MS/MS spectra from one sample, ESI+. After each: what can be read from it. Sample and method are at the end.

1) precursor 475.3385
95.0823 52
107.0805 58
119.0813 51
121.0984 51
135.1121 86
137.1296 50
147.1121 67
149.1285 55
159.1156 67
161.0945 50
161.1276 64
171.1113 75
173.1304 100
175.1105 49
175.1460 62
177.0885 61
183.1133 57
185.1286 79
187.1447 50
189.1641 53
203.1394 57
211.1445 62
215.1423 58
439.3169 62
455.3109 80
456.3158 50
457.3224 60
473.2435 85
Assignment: Ion formula C29H47O5+; adduct and structure open. A better scan would help confirm this. Much of the strong signal is not assigned to this ion. Retention time: 4.5 min.

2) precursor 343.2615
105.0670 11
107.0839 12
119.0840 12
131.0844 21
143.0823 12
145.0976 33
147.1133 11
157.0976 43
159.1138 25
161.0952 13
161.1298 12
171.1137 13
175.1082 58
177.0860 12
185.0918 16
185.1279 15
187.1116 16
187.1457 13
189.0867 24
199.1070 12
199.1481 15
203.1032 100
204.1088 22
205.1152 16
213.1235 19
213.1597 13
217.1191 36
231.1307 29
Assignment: Tentative composition C23H35O2+. A better scan would help confirm this. Much of the strong signal is not assigned to this ion. Retention time: 4.5 min.

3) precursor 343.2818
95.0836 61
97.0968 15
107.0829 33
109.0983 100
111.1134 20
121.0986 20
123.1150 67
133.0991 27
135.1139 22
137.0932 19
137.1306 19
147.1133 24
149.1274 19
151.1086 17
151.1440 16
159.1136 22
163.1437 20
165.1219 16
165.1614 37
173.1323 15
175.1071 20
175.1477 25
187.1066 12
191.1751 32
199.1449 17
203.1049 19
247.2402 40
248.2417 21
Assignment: Tentative composition C18H40NaO4+. Retention time: 4.5 min.

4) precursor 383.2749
95.0831 7
99.0395 5
105.0653 14
109.0991 10
135.0773 6 C7H12NaO+
137.1337 5
145.1024 9
149.1301 5
151.0716 5
159.1133 6
161.1286 5
163.1079 8
185.1257 5
199.1160 8
205.1215 5
211.1421 5
217.1558 5
221.1297 5
247.1635 5
299.1956 5
321.2746 100 C19H38NaO2+ (CH2O3 lost)
322.2780 14
347.3044 10
363.2483 5
365.2664 6 C20H38NaO4+ (H2O lost)
365.3145 13
381.2593 12
383.2726 44 precursor
Assignment: Tentative composition C20H40NaO5+. This ion alone may not settle the call. Retention time: 4.6 min.

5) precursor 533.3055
95.0834 41
107.0820 41
109.0604 42
109.0993 41
119.0820 36
133.0959 42
135.0793 37 C9H11O+
137.0927 31 C7H14NaO+
149.0935 36 C8H14NaO+
149.1289 44
153.0879 35 C7H14NaO2+
163.1084 32 C9H16NaO+
165.0874 45
175.0742 35
175.1089 35 C10H16NaO+
189.1248 43 C11H18NaO+
191.1041 47 C10H16NaO2+
205.1195 35 C11H18NaO2+
215.1365 46
233.1154 42 C12H18NaO3+
233.1515 31 C13H22NaO2+
247.1306 32 C13H20NaO3+
251.1250 34 C12H20NaO4+
269.1510 31 C16H22NaO2+
317.1709 35 C17H26NaO4+
469.2695 38
515.2971 35 C28H44NaO7+ (H2O lost)
531.2861 100
Assignment: Tentative composition C28H46NaO8+. A better scan would help confirm this. Retention time: 4.6 min.

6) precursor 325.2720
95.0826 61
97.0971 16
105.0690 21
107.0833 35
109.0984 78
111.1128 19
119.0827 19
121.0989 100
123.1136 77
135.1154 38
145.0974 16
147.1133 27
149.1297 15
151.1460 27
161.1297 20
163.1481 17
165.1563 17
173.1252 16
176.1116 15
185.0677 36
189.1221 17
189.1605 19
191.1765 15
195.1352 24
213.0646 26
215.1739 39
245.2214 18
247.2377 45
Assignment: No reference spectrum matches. No formula scored well. By mass alone: 163.1481 C12H19+, 105.0690 C8H9+. Retention time: 4.6 min.

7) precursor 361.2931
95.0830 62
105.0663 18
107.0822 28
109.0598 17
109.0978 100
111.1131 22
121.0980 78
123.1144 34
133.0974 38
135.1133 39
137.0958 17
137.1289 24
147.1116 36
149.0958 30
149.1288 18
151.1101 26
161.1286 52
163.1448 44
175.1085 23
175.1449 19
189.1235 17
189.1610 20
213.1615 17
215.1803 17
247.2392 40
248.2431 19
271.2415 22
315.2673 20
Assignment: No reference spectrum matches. No formula scored well. By mass alone: 161.1286 C7H17N2O2+. Retention time: 4.6 min.

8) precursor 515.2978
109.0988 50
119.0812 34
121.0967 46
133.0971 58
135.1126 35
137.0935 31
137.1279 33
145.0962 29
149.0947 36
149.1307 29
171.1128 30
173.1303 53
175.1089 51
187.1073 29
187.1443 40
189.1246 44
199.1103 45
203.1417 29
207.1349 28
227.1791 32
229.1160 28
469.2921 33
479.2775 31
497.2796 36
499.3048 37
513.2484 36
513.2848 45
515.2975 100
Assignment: Tentative composition C28H44NaO7+. Retention time: 4.6 min.

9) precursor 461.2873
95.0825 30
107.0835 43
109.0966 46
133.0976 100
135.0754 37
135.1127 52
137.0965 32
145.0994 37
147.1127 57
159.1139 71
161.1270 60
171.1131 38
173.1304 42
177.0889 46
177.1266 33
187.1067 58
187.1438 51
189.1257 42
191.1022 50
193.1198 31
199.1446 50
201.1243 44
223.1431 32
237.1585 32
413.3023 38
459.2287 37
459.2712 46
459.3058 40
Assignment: Tentative composition C25H42NaO6+. Retention time: 4.7 min.

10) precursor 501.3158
109.0995 44
119.0826 36
121.0612 89
133.0971 39
135.1141 60
147.1148 35
159.1151 41
161.0939 67 C9H14NaO+
161.1304 41
171.1145 41
173.1289 38
175.1066 48
175.1442 33
183.1100 35
185.1276 40
187.1457 47
189.0886 100 C10H14NaO2+
189.1592 33
191.1750 44
197.1286 33
201.1247 40 C12H18NaO+
203.1029 40
203.1417 34
207.0973 37
215.1399 53 C13H20NaO+
219.1353 42 C12H20NaO2+
483.3031 68
485.3250 37
Assignment: Tentative composition C28H46NaO6+. A better scan would help confirm this. Retention time: 4.7 min.

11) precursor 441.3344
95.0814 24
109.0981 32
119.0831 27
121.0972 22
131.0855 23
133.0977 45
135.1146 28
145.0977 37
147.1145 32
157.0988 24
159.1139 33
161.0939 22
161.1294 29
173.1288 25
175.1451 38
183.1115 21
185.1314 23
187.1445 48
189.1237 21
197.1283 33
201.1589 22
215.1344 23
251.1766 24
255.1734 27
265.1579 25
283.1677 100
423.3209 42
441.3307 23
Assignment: Tentative composition C29H45O3+. A better scan would help confirm this. Much of the strong signal is not assigned to this ion. Retention time: 4.7 min.

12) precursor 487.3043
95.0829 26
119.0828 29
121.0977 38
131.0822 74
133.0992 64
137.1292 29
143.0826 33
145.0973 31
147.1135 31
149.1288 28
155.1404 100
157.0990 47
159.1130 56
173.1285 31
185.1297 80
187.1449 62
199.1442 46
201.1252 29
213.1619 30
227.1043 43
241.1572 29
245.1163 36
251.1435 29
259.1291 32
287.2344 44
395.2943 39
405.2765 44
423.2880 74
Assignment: Ion formula C29H43O6+; adduct and structure open. A better scan would help confirm this. Much of the strong signal is not assigned to this ion. Retention time: 4.8 min.

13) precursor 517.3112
107.0826 51
109.0971 69
121.0985 81
123.1115 48
133.0972 59
147.1129 75
159.1134 37
161.1289 50
167.1036 39 C8H16NaO2+
173.1308 62
175.1104 43
175.1462 41
181.0988 39
185.1299 46
187.1098 37 C11H16NaO+
187.1469 39
201.1258 71 C12H18NaO+
203.1418 67
215.1059 37 C14H15O2+
215.1404 41 C13H20NaO+
219.1381 42 C14H19O2+
229.1182 41
231.1346 48 C13H20NaO2+
499.3085 67
501.3173 43
515.2660 55
515.2936 74
517.3116 100 precursor
Assignment: Tentative composition C28H46NaO7+. A better scan would help confirm this. Retention time: 4.8 min.

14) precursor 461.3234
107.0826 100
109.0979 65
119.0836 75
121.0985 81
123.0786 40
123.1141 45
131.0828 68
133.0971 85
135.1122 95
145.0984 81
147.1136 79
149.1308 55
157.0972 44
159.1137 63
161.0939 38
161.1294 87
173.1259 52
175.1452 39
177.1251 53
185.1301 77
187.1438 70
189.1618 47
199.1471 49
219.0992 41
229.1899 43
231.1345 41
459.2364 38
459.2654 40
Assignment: Tentative composition C28H45O5+. A better scan would help confirm this. Much of the strong signal is not assigned to this ion. Retention time: 4.8 min.

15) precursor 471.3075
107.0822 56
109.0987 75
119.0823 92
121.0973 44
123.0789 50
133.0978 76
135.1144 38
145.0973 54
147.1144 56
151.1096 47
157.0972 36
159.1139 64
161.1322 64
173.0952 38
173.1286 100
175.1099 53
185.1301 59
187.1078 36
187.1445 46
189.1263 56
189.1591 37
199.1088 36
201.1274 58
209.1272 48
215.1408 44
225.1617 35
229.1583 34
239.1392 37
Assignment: Tentative composition C29H43O5+. A better scan would help confirm this. Much of the strong signal is not assigned to this ion. Retention time: 4.8 min.

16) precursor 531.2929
133.0960 21
135.0786 20 C7H12NaO+
147.0783 26 C8H12NaO+
149.0932 19 C8H14NaO+
151.1070 24
159.1147 36
161.1284 19
165.0884 33 C8H14NaO2+
173.1269 40
175.1114 21 C12H15O+
177.0886 27 C9H14NaO2+
185.1271 26
199.1091 36 C12H16NaO+
201.1219 26
203.1417 19
213.1219 22
215.1048 19 C12H16NaO2+
217.1184 19
245.1538 18 C16H21O2+
257.1501 26 C15H22NaO2+
287.1615 19 C16H24NaO3+
469.2965 23
513.2992 24
529.2344 21
529.2778 23
529.3127 36
529.3501 46
531.2919 100 precursor
Assignment: Tentative composition C28H44NaO8+. Retention time: 4.8 min.

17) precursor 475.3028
105.0683 42
107.0840 57
119.0828 48
121.0980 64
123.0769 45 C6H12NaO+
131.0822 46
133.0982 76
145.0981 100
147.1127 83
149.0932 45 C8H14NaO+
149.1286 45
157.0991 51
159.1148 69
161.0942 54 C9H14NaO+
171.1148 53
173.1306 90
175.1082 55 C10H16NaO+
187.1432 52
189.1596 42
199.1437 58
201.1260 50
213.1248 47 C13H18NaO+
215.1756 48
217.1553 44 C13H22NaO+
455.3130 47
473.2536 47
473.2824 40
473.3162 43
Assignment: Tentative composition C26H44NaO6+. Retention time: 4.8 min.

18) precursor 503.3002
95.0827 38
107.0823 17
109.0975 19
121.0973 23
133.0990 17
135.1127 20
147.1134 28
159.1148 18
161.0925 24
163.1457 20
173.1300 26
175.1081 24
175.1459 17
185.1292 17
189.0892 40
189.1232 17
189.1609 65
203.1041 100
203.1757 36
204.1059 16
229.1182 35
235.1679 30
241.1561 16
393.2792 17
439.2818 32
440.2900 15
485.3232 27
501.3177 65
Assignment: Ion formula C29H43O7+; adduct and structure open. A better scan would help confirm this. Much of the strong signal is not assigned to this ion. Retention time: 4.9 min.

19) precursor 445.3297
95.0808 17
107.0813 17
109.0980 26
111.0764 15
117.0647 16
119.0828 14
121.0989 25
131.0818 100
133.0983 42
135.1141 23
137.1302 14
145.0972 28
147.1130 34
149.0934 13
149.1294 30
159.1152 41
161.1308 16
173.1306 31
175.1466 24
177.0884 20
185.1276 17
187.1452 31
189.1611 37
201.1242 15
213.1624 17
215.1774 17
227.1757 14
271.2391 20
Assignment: Tentative composition C28H45O4+. A better scan would help confirm this. Much of the strong signal is not assigned to this ion. Retention time: 4.9 min.

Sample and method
Organism: Atta texana
MS platform: maXis
Sample metadata: extract: dichloromethane-methanol (2:1); material: fungus garden; method: C18 reversed phase LC, maXis Q-TOF, ESI positive; setting: fungus garden layer D
Data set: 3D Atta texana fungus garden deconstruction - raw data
